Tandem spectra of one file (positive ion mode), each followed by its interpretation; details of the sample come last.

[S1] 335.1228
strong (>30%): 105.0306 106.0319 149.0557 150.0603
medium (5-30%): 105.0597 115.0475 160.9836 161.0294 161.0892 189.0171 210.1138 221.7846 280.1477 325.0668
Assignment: Best ion formula, uncertain: C19H20NaO4+. Another ion of the same compound would help confirm this. Some main peaks are unassigned, so the spectrum may be mixed. It comes off at 274 s.

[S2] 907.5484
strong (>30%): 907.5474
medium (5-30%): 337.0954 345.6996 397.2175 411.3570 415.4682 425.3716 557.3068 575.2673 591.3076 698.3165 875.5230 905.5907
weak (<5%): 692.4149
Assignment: Mass differences fit CH4O to 875.5230. It comes off at 498 s.

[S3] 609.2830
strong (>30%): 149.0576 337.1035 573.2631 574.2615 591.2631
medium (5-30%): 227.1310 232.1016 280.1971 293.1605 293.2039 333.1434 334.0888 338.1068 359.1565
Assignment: Mass differences fit 2 H2O to 573.2631. It comes off at 384 s.

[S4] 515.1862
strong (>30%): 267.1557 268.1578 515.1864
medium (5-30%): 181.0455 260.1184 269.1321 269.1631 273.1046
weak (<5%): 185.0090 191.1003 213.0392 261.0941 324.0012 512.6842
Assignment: Best ion formula, uncertain: C25H32NaO10+. Another ion of the same compound would help confirm this. (p = 0.65). It comes off at 214 s.
Peaks: 213.0392: C9H9O6+; 261.0941: C9H18NaO7+; 267.1557: C13H24NaO4+; 269.1321: C21H17+; 515.1864: C25H32NaO10+ (precursor)

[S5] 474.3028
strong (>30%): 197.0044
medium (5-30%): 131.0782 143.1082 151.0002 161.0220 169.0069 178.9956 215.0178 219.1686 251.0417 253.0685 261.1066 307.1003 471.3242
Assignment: Best ion formula, uncertain: C24H44NO8+. This scan alone may not settle the call. Some main peaks are unassigned, so the spectrum may be mixed. It comes off at 498 s.

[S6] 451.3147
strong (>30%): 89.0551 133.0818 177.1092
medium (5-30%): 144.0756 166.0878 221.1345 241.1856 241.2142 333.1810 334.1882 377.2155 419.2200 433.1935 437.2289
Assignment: Fragments with one fitting formula: 144.0756 C5H10N3O2+. It comes off at 443 s.

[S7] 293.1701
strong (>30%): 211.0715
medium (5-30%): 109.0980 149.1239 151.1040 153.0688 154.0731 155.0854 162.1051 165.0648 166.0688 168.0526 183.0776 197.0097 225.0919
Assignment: Unknown. It comes off at 331 s.

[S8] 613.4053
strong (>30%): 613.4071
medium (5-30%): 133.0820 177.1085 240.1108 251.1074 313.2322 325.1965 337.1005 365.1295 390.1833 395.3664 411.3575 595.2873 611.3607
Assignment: Best ion formula, uncertain: C35H58NaO7+. This scan alone may not settle the call. It comes off at 495 s.

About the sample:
Sample origin: Homo sapiens
Instrument: maXis
Study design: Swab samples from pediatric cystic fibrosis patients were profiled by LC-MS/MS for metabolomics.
Clinical group: pediatric cystic fibrosis
Method: maXis LC-MS/MS
Project: Pediatric CF samples
